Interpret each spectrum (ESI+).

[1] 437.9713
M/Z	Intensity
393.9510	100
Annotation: Reads as inorganic or metal-containing ion. A better scan would help confirm this. Confidence 0.78. Observed at 20.8 min. CE 35.

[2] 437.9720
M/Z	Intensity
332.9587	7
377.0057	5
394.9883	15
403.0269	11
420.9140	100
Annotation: Reads as inorganic or metal-containing ion. A better scan would help confirm this. Confidence 0.78. Observed at 20.8 min. CE 35.

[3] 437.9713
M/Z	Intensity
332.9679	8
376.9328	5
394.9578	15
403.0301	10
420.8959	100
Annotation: Reads as inorganic or metal-containing ion. Confidence 0.80. Observed at 20.8 min. CE 35.

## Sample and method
Listed for the study as a whole: Petroselinum crispum, blank sample
Acquired on: LTQ-FT (Thermo Fisher Scientific)
This injection: treatment: greenhouse grown, 34S labeled; cultivar: Paramount; organism: Petroselinum crispum; tissue: shoot
Project: LC-MS analysis of parsley
